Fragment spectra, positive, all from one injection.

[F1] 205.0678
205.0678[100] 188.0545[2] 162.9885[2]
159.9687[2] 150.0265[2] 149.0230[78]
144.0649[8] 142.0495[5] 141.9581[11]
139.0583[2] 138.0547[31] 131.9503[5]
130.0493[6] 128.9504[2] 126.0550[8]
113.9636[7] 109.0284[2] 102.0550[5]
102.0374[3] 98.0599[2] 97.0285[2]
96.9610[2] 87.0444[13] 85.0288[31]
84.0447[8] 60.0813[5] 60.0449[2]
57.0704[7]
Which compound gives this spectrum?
Best ion formula, uncertain: C6H14NaO6+. Retention time: 109 s.

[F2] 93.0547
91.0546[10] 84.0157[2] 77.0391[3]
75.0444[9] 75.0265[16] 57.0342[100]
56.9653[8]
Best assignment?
[M+H]+ of C3H8O3; best candidate, uncertain: Glycerol, OCC(O)CO. Likely class: Organooxygen compounds. This scan alone may not settle the call. Estimated probability 0.60. Retention time: 110 s.
Candidates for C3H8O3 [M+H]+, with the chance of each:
  Glycerol, OCC(O)CO: 60%
  propane-1,1,2-triol, CC(O)C(O)O: 7%
  propane-1,2,2-triol, CC(O)(O)CO: 3%
  something else: 30%
Annotated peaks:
  m/z 57.0342 C3H5O+ (loss of 2 H2O)
  m/z 75.0444 C3H7O2+ (loss of H2O)

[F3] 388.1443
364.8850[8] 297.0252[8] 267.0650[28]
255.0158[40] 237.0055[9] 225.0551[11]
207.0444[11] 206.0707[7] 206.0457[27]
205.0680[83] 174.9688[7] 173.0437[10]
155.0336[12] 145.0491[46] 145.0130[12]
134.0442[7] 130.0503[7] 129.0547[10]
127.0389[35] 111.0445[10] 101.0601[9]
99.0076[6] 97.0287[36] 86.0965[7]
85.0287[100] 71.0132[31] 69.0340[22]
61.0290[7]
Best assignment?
Likely formula C13H22O12 ([M+NH4]+, ion C13H26NO12+). Estimated probability 0.75. Retention time: 111 s.
Annotated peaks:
  m/z 61.0290 C2H5O2+
  m/z 69.0340 C4H5O+
  m/z 71.0132 C3H3O2+
  m/z 85.0287 C4H5O2+
  m/z 97.0287 C5H5O2+
  m/z 99.0076 C4H3O3+
  m/z 101.0601 C5H9O2+
  m/z 111.0445 C6H7O2+
  m/z 127.0389 C6H7O3+
  m/z 129.0547 C6H9O3+
  m/z 145.0130 C5H5O5+
  m/z 145.0491 C6H9O4+
  m/z 155.0336 C7H7O4+
  m/z 173.0437 C7H9O5+

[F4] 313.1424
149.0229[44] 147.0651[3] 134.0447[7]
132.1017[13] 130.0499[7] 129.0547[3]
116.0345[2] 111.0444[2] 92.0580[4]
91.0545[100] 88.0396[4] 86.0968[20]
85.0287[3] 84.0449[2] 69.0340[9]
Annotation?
Low-mass fragments fit 132.1017 C6H14NO2+, 91.0545 C7H7+, 86.0968 C5H12N+, 69.0340 C4H5O+. Formula: undetermined. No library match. Retention time: 112 s.

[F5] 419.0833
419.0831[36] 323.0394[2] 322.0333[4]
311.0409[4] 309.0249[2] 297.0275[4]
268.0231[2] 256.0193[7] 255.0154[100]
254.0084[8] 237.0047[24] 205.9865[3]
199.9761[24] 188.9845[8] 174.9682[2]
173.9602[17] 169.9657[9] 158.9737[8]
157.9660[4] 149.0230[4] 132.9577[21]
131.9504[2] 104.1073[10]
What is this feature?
Low-mass fragments fit 104.1073 C5H14NO+. Tentative formulas, best first: C12H20N4NaO9S+ 0.21. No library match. Retention time: 112 s.

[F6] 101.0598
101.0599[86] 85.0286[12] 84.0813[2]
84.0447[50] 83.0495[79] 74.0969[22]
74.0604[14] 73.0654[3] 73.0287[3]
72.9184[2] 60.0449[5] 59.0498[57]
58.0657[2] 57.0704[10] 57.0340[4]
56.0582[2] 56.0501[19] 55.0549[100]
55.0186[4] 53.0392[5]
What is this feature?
[M+H]+ of C5H8O2; best candidate, uncertain: 5-valerolactone, O=C1CCCCO1. Estimated probability 0.54. Retention time: 112 s.
Candidates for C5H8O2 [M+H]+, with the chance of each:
  5-valerolactone, O=C1CCCCO1: 54%
  Gamma-Valerolactone, CC1CCC(=O)O1: 6%
  4-pentenoic acid, C=CCCC(=O)O: 4%
  something else: 36%
Annotated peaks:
  m/z 53.0392 C4H5+ (loss of CH4O2)
  m/z 55.0549 C4H7+ (loss of CH2O2)
  m/z 57.0704 C4H9+ (loss of CO2)
  m/z 59.0498 C3H7O+ (loss of C2H2O)
  m/z 83.0495 C5H7O+ (loss of H2O)
  m/z 85.0286 C4H5O2+ (loss of CH4)
  m/z 101.0599 C5H9O2+ precursor

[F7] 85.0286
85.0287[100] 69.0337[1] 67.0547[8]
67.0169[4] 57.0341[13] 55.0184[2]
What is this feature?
Best ion formula, uncertain: C4H5O2+. Estimated probability 0.72. Retention time: 114 s.
Annotated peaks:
  m/z 55.0184 C3H3O+ (loss of CH2O)
  m/z 57.0341 C3H5O+ (loss of CO)
  m/z 67.0169 C4H3O+ (loss of H2O)
  m/z 85.0287 C4H5O2+ precursor

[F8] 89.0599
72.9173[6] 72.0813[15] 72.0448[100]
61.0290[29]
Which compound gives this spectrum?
The ion is C4H9O2+. This scan alone may not settle the call. Much of the strong signal is not assigned to this ion. Retention time: 115 s.

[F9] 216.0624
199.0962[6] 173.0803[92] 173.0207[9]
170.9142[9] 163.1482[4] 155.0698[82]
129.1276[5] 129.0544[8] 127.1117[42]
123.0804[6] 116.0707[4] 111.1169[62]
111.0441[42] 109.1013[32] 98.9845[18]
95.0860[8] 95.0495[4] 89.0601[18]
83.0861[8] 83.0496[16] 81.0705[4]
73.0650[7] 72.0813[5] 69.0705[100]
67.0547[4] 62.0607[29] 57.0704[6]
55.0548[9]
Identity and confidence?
[M+H]+ of C5H14NO6P; best candidate, uncertain: glycerol-3-phosphoethanolamine, NCCOP(=O)(O)OCC(O)CO. Estimated probability 0.69. Retention time: 115 s.
Candidates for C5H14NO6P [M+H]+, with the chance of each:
  glycerol-3-phosphoethanolamine, NCCOP(=O)(O)OCC(O)CO: 69%
  something else: 31%
Annotated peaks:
  m/z 55.0548 C4H7+
  m/z 57.0704 C4H9+
  m/z 62.0607 C2H8NO+
  m/z 67.0547 C5H7+
  m/z 69.0705 C5H9+
  m/z 72.0813 C4H10N+
  m/z 73.0650 C4H9O+
  m/z 83.0496 C5H7O+
  m/z 89.0601 C4H9O2+
  m/z 98.9845 H4O4P+
  m/z 116.0707 C5H10NO2+ (loss of H5O4P)
  m/z 173.0207 C3H10O6P+ (loss of C2H5N)

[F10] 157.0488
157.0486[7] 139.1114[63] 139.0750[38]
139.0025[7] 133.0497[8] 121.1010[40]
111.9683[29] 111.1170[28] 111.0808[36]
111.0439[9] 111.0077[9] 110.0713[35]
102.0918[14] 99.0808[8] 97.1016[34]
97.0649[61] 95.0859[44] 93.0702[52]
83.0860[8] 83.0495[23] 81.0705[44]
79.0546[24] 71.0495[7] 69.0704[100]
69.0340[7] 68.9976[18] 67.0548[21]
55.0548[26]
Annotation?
The ion is C7H9O4+. This scan alone may not settle the call. Retention time: 117 s.

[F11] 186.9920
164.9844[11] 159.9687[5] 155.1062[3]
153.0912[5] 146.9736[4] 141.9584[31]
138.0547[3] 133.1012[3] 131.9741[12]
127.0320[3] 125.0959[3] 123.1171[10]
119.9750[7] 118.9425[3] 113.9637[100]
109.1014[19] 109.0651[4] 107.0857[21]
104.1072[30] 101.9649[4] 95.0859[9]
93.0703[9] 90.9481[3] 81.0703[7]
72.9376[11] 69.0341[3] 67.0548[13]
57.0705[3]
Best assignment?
Likely inorganic or metal-containing ion. Estimated probability 0.80. Retention time: 118 s.

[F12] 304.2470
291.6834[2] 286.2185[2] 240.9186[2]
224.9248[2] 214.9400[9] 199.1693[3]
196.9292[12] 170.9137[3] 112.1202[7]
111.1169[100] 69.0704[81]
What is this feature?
Likely 2,2,4-Trimethyl-1,3-pentadienol diisobutyrate, CC(C)C(=O)OCC(C)(C)C(OC(=O)C(C)C)C(C)C (C16H30O4, [M+NH4]+). Likely class: Carboxylic acids and derivatives. This scan alone may not settle the call. Estimated probability 0.82. Retention time: 118 s.
Candidates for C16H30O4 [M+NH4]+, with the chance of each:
  2,2,4-Trimethyl-1,3-pentadienol diisobutyrate, CC(C)C(=O)OCC(C)(C)C(OC(=O)C(C)C)C(C)C: 82%
  something else: 18%
Annotated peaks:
  m/z 69.0704 C5H9+
  m/z 111.1169 C8H15+

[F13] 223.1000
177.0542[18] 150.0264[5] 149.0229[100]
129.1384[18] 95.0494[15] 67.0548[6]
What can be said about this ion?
Low-mass fragments fit 67.0548 C5H7+. Formula: undetermined. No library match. Retention time: 119 s.

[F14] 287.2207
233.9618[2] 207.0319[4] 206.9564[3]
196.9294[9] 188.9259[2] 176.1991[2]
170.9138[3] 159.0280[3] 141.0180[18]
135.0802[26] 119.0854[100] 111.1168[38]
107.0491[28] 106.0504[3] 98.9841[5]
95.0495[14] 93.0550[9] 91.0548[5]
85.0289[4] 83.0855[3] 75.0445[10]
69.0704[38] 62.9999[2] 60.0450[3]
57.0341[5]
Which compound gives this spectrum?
Likely 2,2,4-Trimethyl-1,3-pentadienol diisobutyrate, CC(C)C(=O)OCC(C)(C)C(OC(=O)C(C)C)C(C)C (C16H30O4, [M+H]+). Estimated probability 0.79. Retention time: 120 s.
Candidates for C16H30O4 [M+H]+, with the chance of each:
  2,2,4-Trimethyl-1,3-pentadienol diisobutyrate, CC(C)C(=O)OCC(C)(C)C(OC(=O)C(C)C)C(C)C: 79%
  something else: 21%
Annotated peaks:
  m/z 57.0341 C3H5O+
  m/z 69.0704 C5H9+
  m/z 75.0445 C3H7O2+
  m/z 85.0289 C4H5O2+
  m/z 91.0548 C7H7+
  m/z 93.0550 C3H9O3+
  m/z 95.0495 C6H7O+
  m/z 107.0491 C7H7O+
  m/z 111.1168 C8H15+
  m/z 119.0854 C9H11+
  m/z 135.0802 C9H11O+

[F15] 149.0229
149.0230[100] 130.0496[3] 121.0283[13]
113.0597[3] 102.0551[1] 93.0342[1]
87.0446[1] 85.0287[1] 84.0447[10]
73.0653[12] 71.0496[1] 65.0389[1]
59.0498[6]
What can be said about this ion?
Best ion formula, uncertain: C8H5O3+. Retention time: 123 s.

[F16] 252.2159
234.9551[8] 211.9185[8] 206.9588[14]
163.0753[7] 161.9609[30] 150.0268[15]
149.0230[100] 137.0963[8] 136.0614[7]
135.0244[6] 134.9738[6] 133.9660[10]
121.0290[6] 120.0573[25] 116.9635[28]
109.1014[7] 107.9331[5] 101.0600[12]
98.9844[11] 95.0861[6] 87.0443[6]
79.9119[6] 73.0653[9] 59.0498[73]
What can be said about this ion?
Formula: undetermined. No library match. Retention time: 123 s.

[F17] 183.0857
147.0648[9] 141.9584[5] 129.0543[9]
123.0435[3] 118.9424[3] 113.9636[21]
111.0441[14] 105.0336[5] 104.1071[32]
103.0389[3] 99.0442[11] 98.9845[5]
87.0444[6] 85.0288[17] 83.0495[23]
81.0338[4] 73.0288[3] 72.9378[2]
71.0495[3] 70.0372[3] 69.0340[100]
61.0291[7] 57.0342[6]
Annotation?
[M+H]+ of C6H14O6; probably Mannitol, OCC(O)C(O)C(O)C(O)CO or a near isomer. Estimated probability 0.88. Retention time: 125 s.
Candidates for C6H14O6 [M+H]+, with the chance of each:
  Mannitol, OCC(O)C(O)C(O)C(O)CO: 88%
  something else: 12%
Annotated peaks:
  m/z 57.0342 C3H5O+
  m/z 61.0291 C2H5O2+
  m/z 69.0340 C4H5O+
  m/z 83.0495 C5H7O+
  m/z 85.0288 C4H5O2+ (loss of C2H10O4)
  m/z 87.0444 C4H7O2+ (loss of C2H8O4)
  m/z 99.0442 C5H7O2+ (loss of CH8O4)
  m/z 111.0441 C6H7O2+ (loss of H8O4)
  m/z 129.0543 C6H9O3+ (loss of 3 H2O)
  m/z 147.0648 C6H11O4+ (loss of 2 H2O)

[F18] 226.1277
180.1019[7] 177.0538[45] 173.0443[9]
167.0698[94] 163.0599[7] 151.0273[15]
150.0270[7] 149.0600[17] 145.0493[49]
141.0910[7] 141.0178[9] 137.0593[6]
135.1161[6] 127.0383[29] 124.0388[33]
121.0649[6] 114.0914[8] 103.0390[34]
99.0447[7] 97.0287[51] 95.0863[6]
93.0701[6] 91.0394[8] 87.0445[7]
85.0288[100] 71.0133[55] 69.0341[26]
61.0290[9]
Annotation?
The ion is C8H20NO6+. Likely class: Organooxygen compounds. This scan alone may not settle the call. Estimated probability 0.98. Retention time: 125 s.
Annotated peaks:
  m/z 61.0290 C2H5O2+
  m/z 69.0341 C4H5O+
  m/z 71.0133 C3H3O2+
  m/z 85.0288 C4H5O2+
  m/z 87.0445 C4H7O2+
  m/z 91.0394 C3H7O3+
  m/z 93.0701 C7H9+
  m/z 95.0863 C7H11+
  m/z 97.0287 C5H5O2+
  m/z 99.0447 C5H7O2+
  m/z 103.0390 C4H7O3+
  m/z 127.0383 C6H7O3+ (loss of C2H13NO3)
  m/z 137.0593 C8H9O2+ (loss of H11NO4)
  m/z 145.0493 C6H9O4+ (loss of C2H11NO2)
  m/z 163.0599 C6H11O5+ (loss of C2H9NO)

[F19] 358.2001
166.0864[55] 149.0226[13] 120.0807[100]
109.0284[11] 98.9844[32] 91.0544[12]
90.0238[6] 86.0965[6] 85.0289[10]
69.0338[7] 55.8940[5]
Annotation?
Best ion formula, uncertain: C21H28NO4+. Estimated probability 0.88. Retention time: 125 s.
Annotated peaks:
  m/z 69.0338 C4H5O+
  m/z 85.0289 C4H5O2+
  m/z 86.0965 C5H12N+
  m/z 91.0544 C7H7+
  m/z 109.0284 C6H5O2+
  m/z 120.0807 C8H10N+
  m/z 149.0226 C8H5O3+
  m/z 166.0864 C9H12NO2+

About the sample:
The study covers: Bacteria, Fungi
Acquired on: Q Exactive Plus
This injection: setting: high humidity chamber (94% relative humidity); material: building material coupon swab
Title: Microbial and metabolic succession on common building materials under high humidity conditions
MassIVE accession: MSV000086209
